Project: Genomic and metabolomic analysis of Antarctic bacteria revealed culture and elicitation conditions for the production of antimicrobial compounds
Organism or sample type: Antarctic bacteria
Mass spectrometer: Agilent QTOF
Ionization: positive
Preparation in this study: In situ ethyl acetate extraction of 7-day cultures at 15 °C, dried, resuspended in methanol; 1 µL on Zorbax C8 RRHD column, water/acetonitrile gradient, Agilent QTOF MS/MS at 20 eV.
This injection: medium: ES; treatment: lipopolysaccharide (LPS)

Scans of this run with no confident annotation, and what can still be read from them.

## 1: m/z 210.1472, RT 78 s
# intense, over 30%
53.039 [C4H5+ (C8H15NO2 lost)], 67.040, 75.019, 77.038 [C6H5+ (C6H15NO2 lost)], 107.048 [C7H7O+ (C5H13NO lost)], 125.046
# moderate, 10 to 30%
51.021, 54.033 [C3H4N+ (C9H16O2 lost)], 57.034 [C3H5O+ (C9H15NO lost)], 65.038 [C5H5+ (C7H15NO2 lost)], 69.054, 70.063, 78.034 [C5H4N+ (C7H16O2 lost)], 80.049 [C5H6N+ (C7H14O2 lost)], 116.057, 126.053 [C6H8NO2+ (C6H12 lost)], 127.051, 141.051
Tentative composition C12H20NO2+. Estimated probability 0.59.

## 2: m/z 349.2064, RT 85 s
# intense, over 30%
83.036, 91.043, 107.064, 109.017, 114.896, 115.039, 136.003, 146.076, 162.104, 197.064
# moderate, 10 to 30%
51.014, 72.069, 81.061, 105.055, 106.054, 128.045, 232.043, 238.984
Fragments with one fitting formula: 115.039 C5H7O3+.

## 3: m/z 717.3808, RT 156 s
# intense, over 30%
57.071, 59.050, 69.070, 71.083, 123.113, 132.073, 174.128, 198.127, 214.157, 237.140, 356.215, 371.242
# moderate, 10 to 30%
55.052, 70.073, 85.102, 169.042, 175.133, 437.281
Fragments with one fitting formula: 85.102 C6H13+, 69.070 C5H9+, 59.050 C3H7O+, 57.071 C4H9+.

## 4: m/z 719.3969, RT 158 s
# intense, over 30%
69.061, 71.039, 158.077, 177.072, 239.133 [C7H19N4O5+]
# moderate, 10 to 30%
71.075, 93.017 [C2H5O4+], 146.948, 159.025, 165.040, 169.030, 193.096 [C10H13N2O2+], 305.165, 340.151, 369.155, 409.243, 411.222, 499.201 [C21H36KN2O9+]
Tentative composition C35H60KN4O9+. Another ion of the same compound would help confirm this. Estimated probability 0.64.
